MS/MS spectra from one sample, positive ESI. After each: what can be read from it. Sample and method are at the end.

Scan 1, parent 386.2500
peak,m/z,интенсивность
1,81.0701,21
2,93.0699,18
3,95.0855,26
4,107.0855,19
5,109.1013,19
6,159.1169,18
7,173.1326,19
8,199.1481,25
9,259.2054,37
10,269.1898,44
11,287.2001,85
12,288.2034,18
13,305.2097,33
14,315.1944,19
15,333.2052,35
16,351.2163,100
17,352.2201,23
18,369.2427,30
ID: Ion formula probably C18H37NNaO6+. Another ion of the same compound would help confirm this. Estimated probability 0.72. RT 242 s.
Peaks:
  81.0701 C6H9+
  93.0699 C7H9+
  95.0855 C7H11+
  107.0855 C8H11+
  109.1013 C8H13+
  159.1169 C12H15+
  173.1326 C13H17+
  199.1481 C15H19+

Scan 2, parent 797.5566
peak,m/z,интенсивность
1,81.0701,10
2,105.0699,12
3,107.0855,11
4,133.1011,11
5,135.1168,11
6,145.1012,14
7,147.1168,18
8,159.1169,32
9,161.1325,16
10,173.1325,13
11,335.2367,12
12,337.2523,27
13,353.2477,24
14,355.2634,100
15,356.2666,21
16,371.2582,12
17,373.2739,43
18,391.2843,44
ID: Small ions: 173.1325 C13H17+, 161.1325 C12H17+, 159.1169 C12H15+, 147.1168 C11H15+, 145.1012 C11H13+, 135.1168 C10H15+, 133.1011 C10H13+, 107.0855 C8H11+, 105.0699 C8H9+, 81.0701 C6H9+. Formula: undetermined. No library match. RT 243 s.

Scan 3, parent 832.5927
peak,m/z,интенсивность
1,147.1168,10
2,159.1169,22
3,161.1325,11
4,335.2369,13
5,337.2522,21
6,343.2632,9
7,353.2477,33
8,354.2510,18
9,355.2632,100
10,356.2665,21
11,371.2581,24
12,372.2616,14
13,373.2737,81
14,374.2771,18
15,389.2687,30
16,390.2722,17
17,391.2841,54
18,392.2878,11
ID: Small ions: 161.1325 C12H17+, 159.1169 C12H15+, 147.1168 C11H15+. Formula: undetermined. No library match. RT 243 s.

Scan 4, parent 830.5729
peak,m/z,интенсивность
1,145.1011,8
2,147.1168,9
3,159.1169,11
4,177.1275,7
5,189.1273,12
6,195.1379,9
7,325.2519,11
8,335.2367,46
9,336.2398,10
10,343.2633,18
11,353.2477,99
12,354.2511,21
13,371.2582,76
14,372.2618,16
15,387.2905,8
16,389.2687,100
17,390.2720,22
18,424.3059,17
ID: Tentatively CC(CCC(=O)O)C1CCC2C3C(=O)C(O)C4CC(O)CCC4(C)C3CCC12C or a related isomer (C24H38O5, [2M+NH4]+). Another ion of the same compound would help confirm this. Estimated probability 0.63. RT 243 s.
Peaks:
  145.1011 C11H13+
  147.1168 C11H15+
  159.1169 C12H15+
  177.1275 C12H17O+
  189.1273 C13H17O+
  195.1379 C12H19O2+
  325.2519 C23H33O+
  335.2367 C24H31O+
  343.2633 C23H35O2+
  353.2477 C24H33O2+
  371.2582 C24H35O3+
  387.2905 C25H39O3+
  389.2687 C24H37O4+
  424.3059 C24H42NO5+

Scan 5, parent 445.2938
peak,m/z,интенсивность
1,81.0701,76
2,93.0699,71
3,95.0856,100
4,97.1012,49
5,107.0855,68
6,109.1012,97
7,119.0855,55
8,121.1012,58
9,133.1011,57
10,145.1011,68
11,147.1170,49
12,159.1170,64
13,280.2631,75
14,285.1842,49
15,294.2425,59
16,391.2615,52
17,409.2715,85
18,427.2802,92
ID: Ion formula probably C27H41O5+. This scan alone may not settle the call. Estimated probability 0.82. RT 247 s.
Peaks:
  81.0701 C6H9+
  93.0699 C7H9+
  95.0856 C7H11+
  97.1012 C7H13+
  107.0855 C8H11+
  109.1012 C8H13+
  119.0855 C9H11+
  133.1011 C10H13+
  145.1011 C11H13+
  147.1170 C11H15+
  159.1170 C12H15+
  285.1842 C19H25O2+
  391.2615 C27H35O2+ loss of 3 H2O
  409.2715 C27H37O3+ loss of 2 H2O

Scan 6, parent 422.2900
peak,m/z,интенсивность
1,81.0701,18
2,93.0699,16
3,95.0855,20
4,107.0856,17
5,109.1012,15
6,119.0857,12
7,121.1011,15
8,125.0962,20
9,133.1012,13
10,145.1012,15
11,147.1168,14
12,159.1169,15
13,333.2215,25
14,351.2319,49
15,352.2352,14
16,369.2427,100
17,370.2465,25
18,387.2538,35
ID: Tentatively 3a-7,12-diketo-cholanic-acid, CC(CCC(=O)O)C1CCC2C3C(=O)CC4CC(O)CCC4(C)C3CC(=O)C12C or a related isomer (C24H36O5, [M+NH4]+). Estimated probability 0.62. RT 247 s.
Ranked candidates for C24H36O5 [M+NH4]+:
  3a-7,12-diketo-cholanic-acid, CC(CCC(=O)O)C1CCC2C3C(=O)CC4CC(O)CCC4(C)C3CC(=O)C12C: 0.33
  3alpha-Hydroxy-1,7-dioxo-5beta-cholan-24-oic Acid, CC(CCC(=O)O)C1CCC2C3C(=O)CC4CC(O)CC(=O)C4(C)C3CCC12C: 0.05
  CC(CCC(=O)O)C1CCC2C3CC(=O)C4CC(=O)CCC4(C)C3CC(O)C12C: 0.03
  none of these: 0.59
Peaks:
  81.0701 C6H9+
  93.0699 C7H9+
  95.0855 C7H11+
  107.0856 C8H11+
  109.1012 C8H13+
  119.0857 C9H11+
  125.0962 C8H13O+
  133.1012 C10H13+
  145.1012 C11H13+
  147.1168 C11H15+
  159.1169 C12H15+
  333.2215 C24H29O+ loss of H11NO4
  351.2319 C24H31O2+ loss of H9NO3
  369.2427 C24H33O3+ loss of 2 H2O + NH3
  387.2538 C24H35O4+ loss of H2O + NH3

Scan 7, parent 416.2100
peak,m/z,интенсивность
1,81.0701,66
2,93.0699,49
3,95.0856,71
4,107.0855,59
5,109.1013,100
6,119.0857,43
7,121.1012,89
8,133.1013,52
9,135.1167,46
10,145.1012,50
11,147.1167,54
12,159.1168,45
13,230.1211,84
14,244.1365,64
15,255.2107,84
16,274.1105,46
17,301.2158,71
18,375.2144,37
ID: Ion formula probably C20H34NO6S+. Estimated probability 0.53. RT 248 s.
Peaks:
  81.0701 C6H9+
  93.0699 C7H9+
  95.0856 C7H11+
  107.0855 C8H11+
  109.1013 C8H13+
  119.0857 C9H11+
  133.1013 C10H13+
  135.1167 C10H15+
  145.1012 C11H13+
  147.1167 C11H15+
  159.1168 C12H15+
  230.1211 C11H20NO2S+
  244.1365 C12H22NO2S+
  255.2107 C19H27+
  274.1105 C12H20NO4S+

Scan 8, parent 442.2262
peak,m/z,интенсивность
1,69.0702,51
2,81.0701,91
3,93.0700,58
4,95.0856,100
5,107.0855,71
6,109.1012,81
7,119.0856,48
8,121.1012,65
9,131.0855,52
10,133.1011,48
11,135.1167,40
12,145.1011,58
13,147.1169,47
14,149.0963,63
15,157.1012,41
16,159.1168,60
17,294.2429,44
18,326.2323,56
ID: Candidate ion formulas, none certain: C22H36NO6S+ (100% of fragment height). Assuming C22H36NO6S+: peaks explained: 326.2323 C18H32NO4+, 294.2429 C18H32NO2+, 159.1168 C12H15+, 157.1012 C12H13+, 149.0963 C10H13O+, 147.1169 C11H15+, 145.1011 C11H13+, 135.1167 C10H15+, 133.1011 C10H13+, 131.0855 C10H11+, 119.0856 C9H11+, 109.1012 C8H13+, 107.0855 C8H11+, 95.0856 C7H11+, 93.0700 C7H9+, 81.0701 C6H9+, 69.0702 C5H9+. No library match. RT 249 s.

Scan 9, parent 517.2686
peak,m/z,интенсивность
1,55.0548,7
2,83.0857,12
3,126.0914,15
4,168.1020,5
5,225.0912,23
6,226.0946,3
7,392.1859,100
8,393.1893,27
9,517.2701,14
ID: Small ions: 83.0857 C6H11+, 55.0548 C4H7+. Formula: undetermined. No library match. RT 249 s.

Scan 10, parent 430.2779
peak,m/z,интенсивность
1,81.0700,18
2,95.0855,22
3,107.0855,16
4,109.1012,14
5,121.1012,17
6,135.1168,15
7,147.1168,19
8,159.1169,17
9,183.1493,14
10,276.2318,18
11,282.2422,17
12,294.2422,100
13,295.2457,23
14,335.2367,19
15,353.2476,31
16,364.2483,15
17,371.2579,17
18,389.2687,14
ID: Ion formula probably C22H40NO7+. Estimated probability 0.78. RT 250 s.
Peaks:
  81.0700 C6H9+
  95.0855 C7H11+
  107.0855 C8H11+
  109.1012 C8H13+
  135.1168 C10H15+
  147.1168 C11H15+
  159.1169 C12H15+
  276.2318 C18H30NO+
  282.2422 C17H32NO2+
  294.2422 C18H32NO2+
  364.2483 C21H34NO4+ loss of CH6O3

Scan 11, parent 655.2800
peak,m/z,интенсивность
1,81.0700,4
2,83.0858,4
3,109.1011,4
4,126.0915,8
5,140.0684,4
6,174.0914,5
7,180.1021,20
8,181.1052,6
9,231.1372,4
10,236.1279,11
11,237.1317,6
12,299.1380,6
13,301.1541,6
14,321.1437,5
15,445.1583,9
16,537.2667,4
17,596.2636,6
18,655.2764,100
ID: Small ions: 109.1011 C8H13+, 83.0858 C6H11+, 81.0700 C6H9+. Formula: undetermined. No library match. RT 250 s.

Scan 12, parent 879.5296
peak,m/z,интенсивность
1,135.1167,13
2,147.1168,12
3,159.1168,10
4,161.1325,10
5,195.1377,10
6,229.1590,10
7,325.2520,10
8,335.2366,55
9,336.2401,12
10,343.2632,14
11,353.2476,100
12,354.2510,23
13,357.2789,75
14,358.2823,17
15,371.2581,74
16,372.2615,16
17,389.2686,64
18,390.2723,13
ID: Small ions: 161.1325 C12H17+, 159.1168 C12H15+, 147.1168 C11H15+, 135.1167 C10H15+. Formula: undetermined. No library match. RT 251 s.

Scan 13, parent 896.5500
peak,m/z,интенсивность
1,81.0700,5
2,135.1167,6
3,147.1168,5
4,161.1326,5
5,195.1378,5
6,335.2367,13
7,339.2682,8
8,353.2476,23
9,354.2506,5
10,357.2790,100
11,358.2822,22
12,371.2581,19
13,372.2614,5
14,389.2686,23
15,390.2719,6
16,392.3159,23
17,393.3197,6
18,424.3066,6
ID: Small ions: 161.1326 C12H17+, 147.1168 C11H15+, 135.1167 C10H15+. Formula: undetermined. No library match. RT 251 s.

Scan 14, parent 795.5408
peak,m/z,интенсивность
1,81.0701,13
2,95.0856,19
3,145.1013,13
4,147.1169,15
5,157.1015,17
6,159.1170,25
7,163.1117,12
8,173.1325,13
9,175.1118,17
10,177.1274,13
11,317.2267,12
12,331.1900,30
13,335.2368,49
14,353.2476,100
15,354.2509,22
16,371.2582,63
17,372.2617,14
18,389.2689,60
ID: Ion formula probably C48H75O9+. Another ion of the same compound would help confirm this. Estimated probability 0.75. RT 253 s.
Peaks:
  81.0701 C6H9+
  95.0856 C7H11+
  145.1013 C11H13+
  147.1169 C11H15+
  157.1015 C12H13+
  159.1170 C12H15+
  163.1117 C11H15O+
  173.1325 C13H17+
  175.1118 C12H15O+
  177.1274 C12H17O+
  317.2267 C24H29+
  331.1900 C20H27O4+
  335.2368 C24H31O+
  353.2476 C24H33O2+
  371.2582 C24H35O3+
  389.2689 C24H37O4+

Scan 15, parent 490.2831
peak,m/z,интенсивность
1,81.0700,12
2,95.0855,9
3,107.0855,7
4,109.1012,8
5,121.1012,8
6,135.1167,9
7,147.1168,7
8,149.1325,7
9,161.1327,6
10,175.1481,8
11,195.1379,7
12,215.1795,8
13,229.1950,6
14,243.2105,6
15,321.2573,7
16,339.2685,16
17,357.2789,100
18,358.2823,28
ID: Composition C24H44NO7S+; not identified further. RT 253 s.

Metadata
Sample origin: Rattus norvegicus
MS platform: Q Exactive
Sample: material: feces
Study: ONR RatStudy
Keywords: Sleep Deprivation
